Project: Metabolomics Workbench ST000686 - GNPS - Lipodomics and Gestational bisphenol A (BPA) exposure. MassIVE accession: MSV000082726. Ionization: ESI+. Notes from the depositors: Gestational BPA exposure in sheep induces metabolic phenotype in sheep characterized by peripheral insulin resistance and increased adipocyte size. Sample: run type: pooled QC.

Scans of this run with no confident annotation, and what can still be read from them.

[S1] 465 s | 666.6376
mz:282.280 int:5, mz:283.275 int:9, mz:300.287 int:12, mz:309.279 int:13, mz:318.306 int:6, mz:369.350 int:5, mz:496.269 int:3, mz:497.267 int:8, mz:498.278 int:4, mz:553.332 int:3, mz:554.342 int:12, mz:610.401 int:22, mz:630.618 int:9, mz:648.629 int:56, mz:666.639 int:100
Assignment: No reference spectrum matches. Formula: undetermined. Neutral losses: H2O to 648.629, 2 H2O to 630.618.

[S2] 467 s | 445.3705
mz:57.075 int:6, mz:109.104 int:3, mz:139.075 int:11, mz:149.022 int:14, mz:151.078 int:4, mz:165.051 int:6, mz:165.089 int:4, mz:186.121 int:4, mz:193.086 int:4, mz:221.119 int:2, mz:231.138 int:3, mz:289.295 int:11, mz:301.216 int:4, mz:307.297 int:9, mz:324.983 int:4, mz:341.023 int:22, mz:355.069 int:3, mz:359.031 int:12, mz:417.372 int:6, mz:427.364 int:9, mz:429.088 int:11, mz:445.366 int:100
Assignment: Ion formula probably C29H49O3+. This spectrum alone may not be enough to confirm it.

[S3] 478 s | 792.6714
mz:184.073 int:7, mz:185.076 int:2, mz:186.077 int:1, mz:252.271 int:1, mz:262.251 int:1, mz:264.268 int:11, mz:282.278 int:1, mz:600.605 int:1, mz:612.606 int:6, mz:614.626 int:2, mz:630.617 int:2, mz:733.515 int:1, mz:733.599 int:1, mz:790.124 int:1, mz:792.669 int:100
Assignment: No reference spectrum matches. Formula: undetermined. Neutral losses: C6H10O5 to 630.617, C6H12O6 to 612.606.

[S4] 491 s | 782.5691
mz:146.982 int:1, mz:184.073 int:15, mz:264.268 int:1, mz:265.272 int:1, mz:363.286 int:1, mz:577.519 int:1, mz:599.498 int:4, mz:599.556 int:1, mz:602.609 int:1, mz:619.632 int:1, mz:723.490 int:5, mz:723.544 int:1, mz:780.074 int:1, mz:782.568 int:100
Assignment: Ion formula probably C42H82NNaO8P+. Estimated probability 0.64.
Peak formulas, by exact mass: 782.568 C42H82NNaO8P+ (precursor) | 723.490 C39H73NaO8P+ | 363.286 C21H40NaO3+ | 264.268 C18H34N+ | 146.982 C2H5NaO4P+

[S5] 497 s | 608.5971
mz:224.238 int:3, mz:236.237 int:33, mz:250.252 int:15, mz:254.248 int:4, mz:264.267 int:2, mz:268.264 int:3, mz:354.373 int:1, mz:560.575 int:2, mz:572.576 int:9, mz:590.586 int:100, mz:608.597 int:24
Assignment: A weak lead: Cer 39:1;O2, C39H77NO3, [M+H]+. Estimated probability 0.62.
Peak formulas, by exact mass: 608.597 C39H78NO3+ (precursor) | 590.586 C39H76NO2+ | 572.576 C39H74NO+ | 254.248 C16H32NO+ | 250.252 C17H32N+ | 236.237 C16H30N+

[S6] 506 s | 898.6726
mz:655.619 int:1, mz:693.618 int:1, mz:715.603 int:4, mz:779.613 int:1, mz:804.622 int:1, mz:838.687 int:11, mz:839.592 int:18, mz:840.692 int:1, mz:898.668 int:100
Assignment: Ion C52H94NNaO7P+, likely [M+Na]+ of C52H94NO7P; structure open. Likely class: Glycerophospholipids. Estimated probability 0.82.
Peak formulas, by exact mass: 898.668 C52H94NNaO7P+ (precursor) | 839.592 C49H85NaO7P+

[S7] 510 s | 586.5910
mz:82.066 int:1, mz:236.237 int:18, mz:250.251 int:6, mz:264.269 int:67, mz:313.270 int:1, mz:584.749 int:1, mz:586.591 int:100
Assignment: Ion C40H76NO+, likely [M+H-2H2O]+ of C40H79NO3; structure open. Likely class: Sphingolipids. Estimated probability 0.86.
Peak formulas, by exact mass: 586.591 C40H76NO+ (precursor) | 264.269 C18H34N+ | 236.237 C16H30N+

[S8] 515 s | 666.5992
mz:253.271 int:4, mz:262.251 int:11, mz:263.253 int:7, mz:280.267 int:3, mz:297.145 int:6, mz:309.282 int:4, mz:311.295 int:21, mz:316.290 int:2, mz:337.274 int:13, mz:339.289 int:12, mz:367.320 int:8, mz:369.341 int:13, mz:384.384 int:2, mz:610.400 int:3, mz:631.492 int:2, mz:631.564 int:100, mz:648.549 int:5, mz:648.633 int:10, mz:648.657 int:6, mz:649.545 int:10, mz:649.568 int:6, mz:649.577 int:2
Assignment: Ion C41H80NO5+, likely [M+NH4]+ of C41H76O5; structure open. Likely class: Glycerolipids. A better scan would help confirm this. Estimated probability 0.87.
Peak formulas, by exact mass: 631.564 C41H75O4+ | 367.320 C23H43O3+ | 339.289 C21H39O3+ | 337.274 C21H37O3+ | 311.295 C20H39O2+

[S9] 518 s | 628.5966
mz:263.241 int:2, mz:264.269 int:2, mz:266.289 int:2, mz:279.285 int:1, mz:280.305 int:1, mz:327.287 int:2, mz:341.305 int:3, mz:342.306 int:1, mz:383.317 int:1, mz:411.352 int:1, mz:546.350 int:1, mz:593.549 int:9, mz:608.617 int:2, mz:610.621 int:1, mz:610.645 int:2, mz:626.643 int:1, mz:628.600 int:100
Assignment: The ion is C40H79NNaO2+. This ion alone may not settle the call.

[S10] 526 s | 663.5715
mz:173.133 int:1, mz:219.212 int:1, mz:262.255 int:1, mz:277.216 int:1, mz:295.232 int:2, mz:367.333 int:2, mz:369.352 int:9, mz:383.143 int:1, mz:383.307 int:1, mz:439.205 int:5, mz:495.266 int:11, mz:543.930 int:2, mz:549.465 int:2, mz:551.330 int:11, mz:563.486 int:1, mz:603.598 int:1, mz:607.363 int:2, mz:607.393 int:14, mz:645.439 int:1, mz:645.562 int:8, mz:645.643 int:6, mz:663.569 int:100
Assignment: The ion is C45H75O3+. A better scan would help confirm this.

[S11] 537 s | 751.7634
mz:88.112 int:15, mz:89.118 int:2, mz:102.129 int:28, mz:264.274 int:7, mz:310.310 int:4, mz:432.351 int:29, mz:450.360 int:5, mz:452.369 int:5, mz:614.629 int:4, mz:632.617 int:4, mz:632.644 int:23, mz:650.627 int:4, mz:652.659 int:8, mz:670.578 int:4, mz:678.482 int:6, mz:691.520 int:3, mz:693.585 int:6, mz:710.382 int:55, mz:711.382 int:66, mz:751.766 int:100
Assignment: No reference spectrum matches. Formula: undetermined. Fragments with one fitting formula: 102.129 C6H16N+, 88.112 C5H14N+.

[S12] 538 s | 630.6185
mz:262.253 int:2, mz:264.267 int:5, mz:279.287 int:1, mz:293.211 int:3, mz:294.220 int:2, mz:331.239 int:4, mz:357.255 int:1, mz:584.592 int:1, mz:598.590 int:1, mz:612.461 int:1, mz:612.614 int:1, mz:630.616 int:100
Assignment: The ion is C40H81NNaO2+. This ion alone may not settle the call.

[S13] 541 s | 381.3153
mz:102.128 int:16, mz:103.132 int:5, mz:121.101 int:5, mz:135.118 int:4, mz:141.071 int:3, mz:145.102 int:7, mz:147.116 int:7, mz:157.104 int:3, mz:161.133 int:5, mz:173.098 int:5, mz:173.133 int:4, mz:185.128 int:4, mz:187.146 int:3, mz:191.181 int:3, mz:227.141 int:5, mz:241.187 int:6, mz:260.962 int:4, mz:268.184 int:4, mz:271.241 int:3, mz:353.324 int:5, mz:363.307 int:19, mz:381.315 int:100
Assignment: Ion formula probably C27H41O+.

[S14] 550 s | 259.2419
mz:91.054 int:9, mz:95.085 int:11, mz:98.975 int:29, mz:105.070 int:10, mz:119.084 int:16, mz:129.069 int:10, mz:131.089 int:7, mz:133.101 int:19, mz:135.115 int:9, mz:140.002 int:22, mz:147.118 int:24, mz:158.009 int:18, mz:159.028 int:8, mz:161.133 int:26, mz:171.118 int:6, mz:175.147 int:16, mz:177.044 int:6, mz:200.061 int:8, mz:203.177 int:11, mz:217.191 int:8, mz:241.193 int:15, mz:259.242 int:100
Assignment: Ion formula probably C19H31+. This spectrum alone may not be enough to confirm it.

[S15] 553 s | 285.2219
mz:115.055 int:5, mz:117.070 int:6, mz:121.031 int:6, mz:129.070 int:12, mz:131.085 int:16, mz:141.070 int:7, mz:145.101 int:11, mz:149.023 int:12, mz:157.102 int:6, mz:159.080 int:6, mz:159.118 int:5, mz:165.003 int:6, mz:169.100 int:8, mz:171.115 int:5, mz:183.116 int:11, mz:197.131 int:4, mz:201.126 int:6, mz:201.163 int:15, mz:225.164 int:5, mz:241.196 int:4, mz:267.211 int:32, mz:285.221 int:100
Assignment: A weak lead: FA 20:5, C20H30O2, [M+H-H2O]+. Estimated probability 0.66.
Peak formulas, by exact mass: 285.221 C20H29O+ (precursor) | 267.211 C20H27+ | 241.196 C18H25+ | 225.164 C17H21+ | 201.163 C15H21+ | 201.126 C14H17O+ | 197.131 C15H17+ | 183.116 C14H15+ | 159.118 C12H15+ | 159.080 C11H11O+ | 157.102 C12H13+ | 145.101 C11H13+ | 141.070 C11H9+ | 131.085 C10H11+ | 129.070 C10H9+ | 117.070 C9H9+ | 115.055 C9H7+

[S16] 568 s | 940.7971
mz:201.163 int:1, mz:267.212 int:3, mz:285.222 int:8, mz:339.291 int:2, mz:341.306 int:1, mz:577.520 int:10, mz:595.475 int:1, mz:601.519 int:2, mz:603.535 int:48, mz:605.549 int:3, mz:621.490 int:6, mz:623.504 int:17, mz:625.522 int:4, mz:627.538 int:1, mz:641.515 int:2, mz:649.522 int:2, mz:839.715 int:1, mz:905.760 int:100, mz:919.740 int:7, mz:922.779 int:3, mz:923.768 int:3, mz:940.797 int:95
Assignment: Ion formula probably C59H106NO7+.
Peak formulas, by exact mass: 940.797 C59H106NO7+ (precursor) | 905.760 C59H101O6+ | 623.504 C41H67O4+ | 603.535 C39H71O4+ | 577.520 C37H69O4+ | 285.222 C20H29O+

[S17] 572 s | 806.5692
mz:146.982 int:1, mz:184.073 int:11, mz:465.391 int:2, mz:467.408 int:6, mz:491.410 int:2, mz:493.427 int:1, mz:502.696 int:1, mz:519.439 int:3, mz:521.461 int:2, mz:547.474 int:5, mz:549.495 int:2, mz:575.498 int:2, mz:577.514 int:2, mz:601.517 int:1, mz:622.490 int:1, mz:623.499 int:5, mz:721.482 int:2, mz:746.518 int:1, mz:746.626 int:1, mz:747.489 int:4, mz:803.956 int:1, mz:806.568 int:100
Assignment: Ion C46H81NO8P+, likely [M+H]+ of C46H80NO8P; structure open. Estimated probability 0.79.
Peak formulas, by exact mass: 806.568 C46H81NO8P+ (precursor) | 721.482 C41H70O8P+ | 601.517 C39H69O4+ | 547.474 C35H63O4+ | 519.439 C33H59O4+ | 493.427 C31H57O4+ | 491.410 C31H55O4+ | 467.408 C29H55O4+ | 465.391 C29H53O4+ | 184.073 C5H15NO4P+

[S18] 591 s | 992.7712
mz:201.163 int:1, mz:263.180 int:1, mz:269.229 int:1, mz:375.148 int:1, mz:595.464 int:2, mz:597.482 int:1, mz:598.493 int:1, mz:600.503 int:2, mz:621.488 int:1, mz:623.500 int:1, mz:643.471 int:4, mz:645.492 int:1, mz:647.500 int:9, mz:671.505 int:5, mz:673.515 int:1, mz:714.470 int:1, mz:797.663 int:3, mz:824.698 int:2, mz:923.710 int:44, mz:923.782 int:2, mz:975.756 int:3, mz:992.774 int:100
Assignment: Ion C65H102NO6+, likely [M+NH4]+ of C65H98O6; structure open. Likely class: Glycerolipids. Estimated probability 0.87.
Peak formulas, by exact mass: 992.774 C65H102NO6+ (precursor) | 923.710 C61H95O6+ | 671.505 C45H67O4+ | 647.500 C43H67O4+ | 643.471 C43H63O4+

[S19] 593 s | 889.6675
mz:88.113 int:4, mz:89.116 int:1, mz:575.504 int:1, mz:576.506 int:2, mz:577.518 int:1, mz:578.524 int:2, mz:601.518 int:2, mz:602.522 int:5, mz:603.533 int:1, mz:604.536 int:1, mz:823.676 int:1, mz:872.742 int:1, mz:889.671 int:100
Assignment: Ion formula probably C55H94KO6+.
Peak formulas, by exact mass: 889.671 C55H94KO6+ (precursor) | 604.536 C41H73K+• | 603.533 C39H71O4+ | 602.522 C41H71K+• | 601.518 C39H69O4+ | 577.518 C37H69O4+ | 576.506 C39H69K+• | 575.504 C37H67O4+

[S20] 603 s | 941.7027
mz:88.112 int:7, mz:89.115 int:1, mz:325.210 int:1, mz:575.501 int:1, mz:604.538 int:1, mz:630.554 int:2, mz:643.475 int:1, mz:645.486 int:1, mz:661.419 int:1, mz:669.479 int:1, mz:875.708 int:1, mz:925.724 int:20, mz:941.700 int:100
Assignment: Ion formula probably C59H98KO6+. This ion alone may not settle the call.

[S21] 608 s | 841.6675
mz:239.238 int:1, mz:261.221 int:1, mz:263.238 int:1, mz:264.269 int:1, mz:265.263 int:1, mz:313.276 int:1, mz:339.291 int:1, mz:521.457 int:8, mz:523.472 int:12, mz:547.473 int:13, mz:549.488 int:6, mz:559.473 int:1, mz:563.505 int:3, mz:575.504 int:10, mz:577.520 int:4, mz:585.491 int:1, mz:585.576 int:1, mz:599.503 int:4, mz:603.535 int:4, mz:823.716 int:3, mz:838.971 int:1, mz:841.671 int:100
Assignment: Ion formula probably C51H94KO6+.
Peak formulas, by exact mass: 841.671 C51H94KO6+ (precursor) | 603.535 C39H71O4+ | 599.503 C39H67O4+ | 585.576 C39H78K+ | 585.491 C38H65O4+ | 577.520 C37H69O4+ | 575.504 C37H67O4+ | 563.505 C36H67O4+ | 559.473 C36H63O4+ | 549.488 C35H65O4+ | 547.473 C35H63O4+ | 523.472 C33H63O4+ | 521.457 C33H61O4+ | 339.291 C21H39O3+ | 263.238 C18H31O+ | 261.221 C18H29O+ | 239.238 C16H31O+

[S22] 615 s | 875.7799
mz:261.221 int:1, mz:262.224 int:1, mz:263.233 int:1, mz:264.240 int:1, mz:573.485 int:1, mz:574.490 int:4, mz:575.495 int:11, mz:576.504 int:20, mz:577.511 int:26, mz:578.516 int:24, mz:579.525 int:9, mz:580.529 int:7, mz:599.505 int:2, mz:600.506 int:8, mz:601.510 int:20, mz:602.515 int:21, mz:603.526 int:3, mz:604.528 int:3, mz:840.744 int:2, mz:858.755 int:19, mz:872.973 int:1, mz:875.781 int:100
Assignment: Ion formula probably C54H103N2O6+. Estimated probability 0.55.
Peak formulas, by exact mass: 875.781 C54H103N2O6+ (precursor) | 858.755 C54H100NO6+ | 840.744 C54H98NO5+ | 604.528 C38H70NO4+ | 603.526 C38H69NO4+• | 602.515 C38H68NO4+ | 601.510 C38H67NO4+• | 580.529 C36H70NO4+ | 578.516 C36H68NO4+ | 577.511 C36H67NO4+• | 575.495 C36H65NO4+• | 263.233 C13H31N2O3+
Possible structures for C54H99NO6 [M+NH4]+ (probability): CCCCCC=CCC=CCCCCCCCC(=O)OC(COC(=O)CCCCCCCC=CCCCCCCCN)COC(=O)CCCCCCCCCCCCCCC (in silico) 7% | CCCCCC=CCC=CCCCCCCCC(=O)OCC(COC(=O)CCCCCCCC=CCCCCCCCN)OC(=O)CCCCCCCCCCCCCCC (in silico) 4% | other 89%
